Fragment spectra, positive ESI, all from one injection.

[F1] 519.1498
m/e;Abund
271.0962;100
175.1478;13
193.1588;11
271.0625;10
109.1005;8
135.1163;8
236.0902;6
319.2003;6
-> [M+H]+ of C25H26O12; a weak lead is 6'-Malonyl-3-Glu Medicarpin (NMR), COc1ccc2c(c1)OC1c3ccc(OC4OC(COC(=O)CC(=O)O)C(O)C(O)C4O)cc3OCC21 or something close to it. Elutes at 10.0 min.
Assigned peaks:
109.1005 = C8H13+
135.1163 = C10H15+
175.1478 = C13H19+
193.1588 = C13H21O+
271.0962 = C16H15O4+
Possible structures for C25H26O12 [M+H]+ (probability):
0.58 6'-Malonyl-3-Glu Medicarpin (NMR), COc1ccc2c(c1)OC1c3ccc(OC4OC(COC(=O)CC(=O)O)C(O)C(O)C4O)cc3OCC21
0.04 COc1ccc(C2CC(=O)c3ccc(OC4OC(COC(=O)CC(=O)O)C(O)C(O)C4O)cc3O2)cc1 (in silico)
0.38 none of these

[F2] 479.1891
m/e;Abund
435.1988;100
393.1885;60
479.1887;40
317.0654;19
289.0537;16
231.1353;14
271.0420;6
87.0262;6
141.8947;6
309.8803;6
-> Ion C22H32NaO10+, likely [M+Na]+ of C22H32O10; structure open. Elutes at 10.0 min.

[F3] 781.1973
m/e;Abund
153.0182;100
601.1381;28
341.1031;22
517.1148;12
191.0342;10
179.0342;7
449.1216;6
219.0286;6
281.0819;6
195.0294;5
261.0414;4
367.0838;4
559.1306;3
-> Tentative composition C38H37O18+. Elutes at 10.0 min.
Assigned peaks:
153.0182 = C7H5O4+
179.0342 = C9H7O4+
219.0286 = C11H7O5+
449.1216 = C25H21O8+
601.1381 = C25H29O17+

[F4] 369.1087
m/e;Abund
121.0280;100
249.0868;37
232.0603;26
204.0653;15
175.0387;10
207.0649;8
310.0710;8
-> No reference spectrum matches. Formula candidates: C19H17N2O6+ (score 0.52, explains 90%). Top candidate: [M+H]+ of C19H16N2O6. Assuming C19H17N2O6+: fragments: 249.0868 C12H13N2O4+, 232.0603 C12H10NO4+, 207.0649 C11H11O4+, 204.0653 C11H10NO3+, 175.0387 C10H7O3+, 121.0280 C7H5O2+. Elutes at 10.1 min.

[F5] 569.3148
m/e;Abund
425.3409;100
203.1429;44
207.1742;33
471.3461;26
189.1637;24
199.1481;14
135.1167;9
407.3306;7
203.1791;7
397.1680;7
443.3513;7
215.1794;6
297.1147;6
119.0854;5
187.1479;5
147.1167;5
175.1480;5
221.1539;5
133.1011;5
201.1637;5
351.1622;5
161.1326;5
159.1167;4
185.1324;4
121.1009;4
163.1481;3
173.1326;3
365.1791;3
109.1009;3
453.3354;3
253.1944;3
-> Ion C30H49O8S+, likely [M+H]+ of C30H48O8S; structure open. Elutes at 10.1 min.
Assigned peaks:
119.0854 = C9H11+
133.1011 = C10H13+
135.1167 = C10H15+
147.1167 = C11H15+
159.1167 = C12H15+
161.1326 = C12H17+
175.1480 = C13H19+
187.1479 = C14H19+
189.1637 = C14H21+
199.1481 = C15H19+
201.1637 = C15H21+
203.1429 = C14H19O+
203.1791 = C15H23+
207.1742 = C14H23O+
215.1794 = C16H23+
297.1147 = C15H21O4S+
351.1622 = C19H27O4S+
407.3306 = C29H43O+
425.3409 = C29H45O2+
443.3513 = C29H47O3+
471.3461 = C30H47O4+ loss of H2O4S

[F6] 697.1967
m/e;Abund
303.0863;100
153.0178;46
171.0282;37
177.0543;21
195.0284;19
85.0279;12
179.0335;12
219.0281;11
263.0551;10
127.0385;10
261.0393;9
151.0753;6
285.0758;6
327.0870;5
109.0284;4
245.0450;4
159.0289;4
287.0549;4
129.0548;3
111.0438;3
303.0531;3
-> Composition C31H37O18+; not identified further. Class: Flavonoids. Elutes at 10.1 min.
Assigned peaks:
85.0279 = C4H5O2+
109.0284 = C6H5O2+
127.0385 = C6H7O3+
151.0753 = C9H11O2+
153.0178 = C7H5O4+
171.0282 = C7H7O5+
177.0543 = C10H9O3+
179.0335 = C9H7O4+
195.0284 = C9H7O5+
219.0281 = C11H7O5+
261.0393 = C13H9O6+

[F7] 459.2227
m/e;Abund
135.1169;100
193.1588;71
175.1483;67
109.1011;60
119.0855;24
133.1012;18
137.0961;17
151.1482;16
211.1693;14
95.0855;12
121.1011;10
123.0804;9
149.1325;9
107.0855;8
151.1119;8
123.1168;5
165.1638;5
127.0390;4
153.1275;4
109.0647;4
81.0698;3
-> [M+H]+ of C22H34O10; a weak lead is CC1=CC(=O)CC(C)(C)C1CCC(C)OC1OC(COC(=O)CC(=O)O)C(O)C(O)C1O or something close to it. Class: Fatty Acyls. Elutes at 10.1 min.
Assigned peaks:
95.0855 = C7H11+
107.0855 = C8H11+
109.1011 = C8H13+
119.0855 = C9H11+
121.1011 = C9H13+
123.0804 = C8H11O+
123.1168 = C9H15+
127.0390 = C6H7O3+
133.1012 = C10H13+
135.1169 = C10H15+
137.0961 = C9H13O+
149.1325 = C11H17+
151.1119 = C10H15O+
151.1482 = C11H19+
165.1638 = C12H21+
175.1483 = C13H19+
193.1588 = C13H21O+
211.1693 = C13H23O2+
Possible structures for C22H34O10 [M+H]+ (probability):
0.69 CC1=CC(=O)CC(C)(C)C1CCC(C)OC1OC(COC(=O)CC(=O)O)C(O)C(O)C1O
0.31 none of these

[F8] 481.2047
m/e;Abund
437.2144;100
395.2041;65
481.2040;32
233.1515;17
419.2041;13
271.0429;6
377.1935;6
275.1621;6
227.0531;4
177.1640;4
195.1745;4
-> Ion C22H34NaO10+, likely [M+Na]+ of C22H34O10; structure open. Elutes at 10.1 min.

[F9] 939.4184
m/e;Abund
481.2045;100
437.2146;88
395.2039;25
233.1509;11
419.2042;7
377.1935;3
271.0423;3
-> Tentative composition C44H68NaO20+. Elutes at 10.1 min.
Assigned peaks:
233.1509 = C13H22NaO2+
419.2042 = C23H31O7+
437.2146 = C23H33O8+
481.2045 = C24H33O10+

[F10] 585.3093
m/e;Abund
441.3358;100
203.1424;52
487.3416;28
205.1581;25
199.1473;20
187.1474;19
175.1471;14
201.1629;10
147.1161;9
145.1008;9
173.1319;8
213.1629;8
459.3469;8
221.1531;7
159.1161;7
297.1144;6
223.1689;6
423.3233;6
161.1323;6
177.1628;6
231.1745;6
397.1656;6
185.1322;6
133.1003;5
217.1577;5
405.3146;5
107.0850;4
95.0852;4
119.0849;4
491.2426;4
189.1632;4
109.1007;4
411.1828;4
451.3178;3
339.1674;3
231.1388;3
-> Ion C30H49O9S+, likely [M+H]+ of C30H48O9S; structure open. Elutes at 10.2 min.
Assigned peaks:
95.0852 = C7H11+
107.0850 = C8H11+
133.1003 = C10H13+
145.1008 = C11H13+
147.1161 = C11H15+
159.1161 = C12H15+
161.1323 = C12H17+
173.1319 = C13H17+
175.1471 = C13H19+
177.1628 = C13H21+
185.1322 = C14H17+
187.1474 = C14H19+
199.1473 = C15H19+
201.1629 = C15H21+
203.1424 = C14H19O+
205.1581 = C14H21O+
213.1629 = C16H21+
217.1577 = C15H21O+
221.1531 = C14H21O2+
223.1689 = C14H23O2+
231.1745 = C16H23O+
297.1144 = C15H21O4S+
397.1656 = C20H29O6S+
405.3146 = C29H41O+
423.3233 = C29H43O2+
441.3358 = C29H45O3+

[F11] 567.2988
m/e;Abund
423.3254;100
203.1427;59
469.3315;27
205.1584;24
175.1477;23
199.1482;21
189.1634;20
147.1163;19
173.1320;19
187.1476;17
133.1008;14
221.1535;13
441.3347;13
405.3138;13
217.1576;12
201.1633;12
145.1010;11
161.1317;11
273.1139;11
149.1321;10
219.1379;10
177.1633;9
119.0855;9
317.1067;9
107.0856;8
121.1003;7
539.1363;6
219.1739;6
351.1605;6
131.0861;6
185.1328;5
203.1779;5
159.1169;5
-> Ion C30H47O8S+, likely [M+H]+ of C30H46O8S; structure open. Elutes at 10.2 min.
Assigned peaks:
107.0856 = C8H11+
119.0855 = C9H11+
121.1003 = C9H13+
133.1008 = C10H13+
145.1010 = C11H13+
147.1163 = C11H15+
149.1321 = C11H17+
159.1169 = C12H15+
161.1317 = C12H17+
173.1320 = C13H17+
175.1477 = C13H19+
177.1633 = C13H21+
185.1328 = C14H17+
187.1476 = C14H19+
189.1634 = C14H21+
199.1482 = C15H19+
201.1633 = C15H21+
203.1427 = C14H19O+
203.1779 = C15H23+
205.1584 = C14H21O+
217.1576 = C15H21O+
219.1379 = C14H19O2+
219.1739 = C15H23O+
221.1535 = C14H21O2+
273.1139 = C13H21O4S+
351.1605 = C19H27O4S+
405.3138 = C29H41O+
423.3254 = C29H43O2+
441.3347 = C29H45O3+

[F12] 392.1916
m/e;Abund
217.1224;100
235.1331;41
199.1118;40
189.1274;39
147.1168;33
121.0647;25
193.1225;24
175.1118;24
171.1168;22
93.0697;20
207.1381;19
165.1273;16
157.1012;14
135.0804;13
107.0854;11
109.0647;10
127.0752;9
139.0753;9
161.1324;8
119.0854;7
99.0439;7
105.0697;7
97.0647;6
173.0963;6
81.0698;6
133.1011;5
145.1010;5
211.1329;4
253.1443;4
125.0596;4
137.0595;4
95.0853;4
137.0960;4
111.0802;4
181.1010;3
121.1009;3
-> Likely CC(CC=CCC(C)C(CC(=O)O)OC(=O)CC(=O)O)C(O)CC(=O)O or a close isomer (C17H26O9, [M+NH4]+). Elutes at 10.3 min.
Assigned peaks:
81.0698 = C6H9+
93.0697 = C7H9+
97.0647 = C6H9O+
99.0439 = C5H7O2+
105.0697 = C8H9+
107.0854 = C8H11+
109.0647 = C7H9O+
119.0854 = C9H11+
121.0647 = C8H9O+
127.0752 = C7H11O2+
133.1011 = C10H13+
135.0804 = C9H11O+
139.0753 = C8H11O2+
145.1010 = C11H13+
147.1168 = C11H15+
157.1012 = C12H13+
161.1324 = C12H17+
165.1273 = C11H17O+
171.1168 = C13H15+
173.0963 = C12H13O+
175.1118 = C12H15O+
189.1274 = C13H17O+
193.1225 = C12H17O2+
199.1118 = C14H15O+
207.1381 = C13H19O2+
211.1329 = C12H19O3+
217.1224 = C14H17O2+
235.1331 = C14H19O3+
Possible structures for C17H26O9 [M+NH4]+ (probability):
0.73 CC(CC=CCC(C)C(CC(=O)O)OC(=O)CC(=O)O)C(O)CC(=O)O
0.27 none of these

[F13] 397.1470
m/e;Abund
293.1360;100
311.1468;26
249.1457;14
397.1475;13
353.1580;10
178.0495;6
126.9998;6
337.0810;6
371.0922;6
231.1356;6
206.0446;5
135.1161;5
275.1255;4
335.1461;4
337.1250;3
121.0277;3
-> Composition C17H26NaO9+; not identified further. Possibly formed in the source. Elutes at 10.3 min.

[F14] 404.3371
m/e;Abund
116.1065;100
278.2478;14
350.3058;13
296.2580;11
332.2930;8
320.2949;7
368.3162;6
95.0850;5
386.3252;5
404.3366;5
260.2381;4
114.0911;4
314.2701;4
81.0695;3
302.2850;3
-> Ion C22H46NO5+, likely [M+H]+ of C22H45NO5; structure open. Elutes at 10.4 min.
Assigned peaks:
95.0850 = C7H11+
114.0911 = C6H12NO+
116.1065 = C6H14NO+
332.2930 = C22H38NO+ loss of H8O4
386.3252 = C22H44NO4+ loss of H2O
404.3366 = C22H46NO5+ precursor

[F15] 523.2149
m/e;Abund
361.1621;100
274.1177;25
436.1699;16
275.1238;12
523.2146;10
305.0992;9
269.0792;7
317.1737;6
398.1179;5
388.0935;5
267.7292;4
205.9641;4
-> Tentative composition C24H36NaO11+. Elutes at 10.4 min.

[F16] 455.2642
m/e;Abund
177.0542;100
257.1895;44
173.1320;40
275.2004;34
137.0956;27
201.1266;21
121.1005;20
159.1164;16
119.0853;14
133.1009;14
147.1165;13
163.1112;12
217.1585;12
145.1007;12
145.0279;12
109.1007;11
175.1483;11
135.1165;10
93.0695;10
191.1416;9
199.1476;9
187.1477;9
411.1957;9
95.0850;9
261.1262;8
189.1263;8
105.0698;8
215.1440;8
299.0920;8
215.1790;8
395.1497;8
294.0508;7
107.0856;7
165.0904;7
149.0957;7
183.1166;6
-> Tentative composition C24H39O8+. Elutes at 10.4 min.
Assigned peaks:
93.0695 = C7H9+
95.0850 = C7H11+
105.0698 = C8H9+
107.0856 = C8H11+
109.1007 = C8H13+
119.0853 = C9H11+
121.1005 = C9H13+
133.1009 = C10H13+
135.1165 = C10H15+
137.0956 = C9H13O+
145.0279 = C9H5O2+
145.1007 = C11H13+
147.1165 = C11H15+
149.0957 = C10H13O+
159.1164 = C12H15+
163.1112 = C11H15O+
165.0904 = C10H13O2+
173.1320 = C13H17+
175.1483 = C13H19+
177.0542 = C10H9O3+
183.1166 = C14H15+
187.1477 = C14H19+
189.1263 = C13H17O+
191.1416 = C13H19O+
199.1476 = C15H19+
201.1266 = C14H17O+
215.1790 = C16H23+
217.1585 = C15H21O+
257.1895 = C18H25O+
275.2004 = C18H27O2+

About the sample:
Sample origin: Sorghum bicolor
Instrument: Orbitrap Fusion
Strain: accession PI56
Material: root
Method: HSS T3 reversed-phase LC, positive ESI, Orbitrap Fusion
Study: Sorghum Root Metabolomics
Tags: Sorghum, root, plant
